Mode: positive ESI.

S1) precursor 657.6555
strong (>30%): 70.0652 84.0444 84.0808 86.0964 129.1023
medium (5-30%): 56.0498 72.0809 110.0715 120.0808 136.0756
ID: Fragments with one fitting formula: 136.0756 C8H10NO+, 129.1023 C6H13N2O+, 120.0808 C8H10N+, 110.0715 C5H8N3+, 86.0964 C5H12N+, 84.0808 C5H10N+, 84.0444 C4H6NO+, 72.0809 C4H10N+, 70.0652 C4H8N+, 56.0498 C3H6N+. Often a marker: 120.0808 (phenylalanine immonium), 110.0715 (histidine immonium), 86.0964 (leucine or isoleucine immonium); isomers are possible. tR 369 s.

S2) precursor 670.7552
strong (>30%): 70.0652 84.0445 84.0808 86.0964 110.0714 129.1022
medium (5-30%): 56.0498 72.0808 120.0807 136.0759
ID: Fragments with one fitting formula: 136.0759 C8H10NO+, 129.1022 C6H13N2O+, 120.0807 C8H10N+, 110.0714 C5H8N3+, 86.0964 C5H12N+, 84.0808 C5H10N+, 84.0445 C4H6NO+, 72.0808 C4H10N+, 70.0652 C4H8N+, 56.0498 C3H6N+. Often a marker: 120.0807 (phenylalanine immonium), 110.0714 (histidine immonium), 86.0964 (leucine or isoleucine immonium); isomers are possible. tR 371 s.

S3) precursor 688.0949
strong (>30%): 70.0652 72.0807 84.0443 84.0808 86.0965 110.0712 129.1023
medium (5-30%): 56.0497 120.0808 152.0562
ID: Fragments with one fitting formula: 129.1023 C6H13N2O+, 120.0808 C8H10N+, 110.0712 C5H8N3+, 86.0965 C5H12N+, 84.0808 C5H10N+, 84.0443 C4H6NO+, 72.0807 C4H10N+, 70.0652 C4H8N+, 56.0497 C3H6N+. Often a marker: 110.0712 (histidine immonium), 86.0965 (leucine or isoleucine immonium), 84.0808 (lysine or pipecolate immonium); isomers are possible. tR 374 s.

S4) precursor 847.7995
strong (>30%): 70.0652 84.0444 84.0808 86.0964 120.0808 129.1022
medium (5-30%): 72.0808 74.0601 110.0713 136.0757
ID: Fragments with one fitting formula: 136.0757 C8H10NO+, 129.1022 C6H13N2O+, 120.0808 C8H10N+, 110.0713 C5H8N3+, 86.0964 C5H12N+, 84.0808 C5H10N+, 84.0444 C4H6NO+, 74.0601 C3H8NO+, 72.0808 C4H10N+, 70.0652 C4H8N+. Often a marker: 136.0757 (tyrosine immonium), 120.0808 (phenylalanine immonium), 110.0713 (histidine immonium); isomers are possible. tR 368 s.

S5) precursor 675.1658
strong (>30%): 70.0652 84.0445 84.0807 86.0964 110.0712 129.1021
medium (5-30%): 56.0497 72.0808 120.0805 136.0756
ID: Fragments with one fitting formula: 136.0756 C8H10NO+, 129.1021 C6H13N2O+, 120.0805 C8H10N+, 110.0712 C5H8N3+, 86.0964 C5H12N+, 84.0807 C5H10N+, 84.0445 C4H6NO+, 72.0808 C4H10N+, 70.0652 C4H8N+, 56.0497 C3H6N+. Often a marker: 120.0805 (phenylalanine immonium), 110.0712 (histidine immonium), 86.0964 (leucine or isoleucine immonium); isomers are possible. tR 367 s.

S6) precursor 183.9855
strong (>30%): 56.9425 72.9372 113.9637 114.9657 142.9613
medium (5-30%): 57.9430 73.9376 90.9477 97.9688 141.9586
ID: Likely inorganic or metal-containing ion. Estimated probability 0.80. tR 384 s.

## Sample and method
MS platform: Q Exactive
Method: C8 reverse phase, positive mode, Q Exactive ddMS2
Run type: blank
Project: Mice GIMap Small-Intestine Positive
